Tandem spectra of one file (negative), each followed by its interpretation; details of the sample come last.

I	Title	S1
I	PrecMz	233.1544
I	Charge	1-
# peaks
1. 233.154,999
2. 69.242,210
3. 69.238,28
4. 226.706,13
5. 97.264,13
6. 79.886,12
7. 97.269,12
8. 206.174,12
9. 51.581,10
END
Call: Best ion formula, uncertain: C15H21O2-. This scan alone may not settle the call. It comes off at 13.8 min. Energy setting: 21.5.

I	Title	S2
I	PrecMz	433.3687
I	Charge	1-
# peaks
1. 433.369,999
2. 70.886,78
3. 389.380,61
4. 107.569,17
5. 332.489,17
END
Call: Ion formula C28H49O3-; adduct and structure open. It comes off at 13.8 min. Energy setting: 21.5.

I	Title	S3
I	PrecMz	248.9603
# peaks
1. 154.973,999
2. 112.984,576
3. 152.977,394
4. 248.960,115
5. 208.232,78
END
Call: Likely inorganic or metal-containing ion. (p = 0.80). It comes off at 13.8 min. Energy setting: 21.5.

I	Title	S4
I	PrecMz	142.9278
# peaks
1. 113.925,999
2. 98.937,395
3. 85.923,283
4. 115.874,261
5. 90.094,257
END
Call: Likely inorganic or metal-containing ion. (p = 0.65). It comes off at 13.8 min. Energy setting: 21.5.

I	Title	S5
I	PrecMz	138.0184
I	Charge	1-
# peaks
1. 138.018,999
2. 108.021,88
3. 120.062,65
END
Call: Likely inorganic or metal-containing ion. This scan alone may not settle the call. (p = 0.78). It comes off at 13.8 min. Energy setting: 21.5.

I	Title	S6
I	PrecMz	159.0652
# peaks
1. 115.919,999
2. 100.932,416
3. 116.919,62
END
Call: Likely inorganic or metal-containing ion. (p = 0.80) The spectrum may be mixed. It comes off at 13.9 min. Energy setting: 21.5.

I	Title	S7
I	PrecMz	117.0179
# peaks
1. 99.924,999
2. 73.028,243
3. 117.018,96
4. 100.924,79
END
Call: Likely inorganic or metal-containing ion. (p = 0.80) The spectrum may be mixed. It comes off at 13.9 min. Energy setting: 21.5.

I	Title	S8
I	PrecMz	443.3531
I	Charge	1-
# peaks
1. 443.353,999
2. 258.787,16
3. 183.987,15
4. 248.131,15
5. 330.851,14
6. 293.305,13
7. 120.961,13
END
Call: Best ion formula, uncertain: C29H47O3-. This scan alone may not settle the call. It comes off at 13.9 min. Energy setting: 21.5.

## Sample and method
Sample origin: Solanum lycopersicum
Mass spectrometer: Thermo Q Exactive Plus Orbitrap
Preparation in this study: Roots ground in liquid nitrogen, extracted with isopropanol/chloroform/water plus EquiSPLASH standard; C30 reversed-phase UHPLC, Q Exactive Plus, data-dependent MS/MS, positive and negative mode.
Sample metadata: material: roots; strain: Moneymaker; method: C30 reversed phase, negative mode; extract: isopropanol/chloroform/methanol lipid extraction; treatment: hypoxia (48 h waterlogging)
Dataset: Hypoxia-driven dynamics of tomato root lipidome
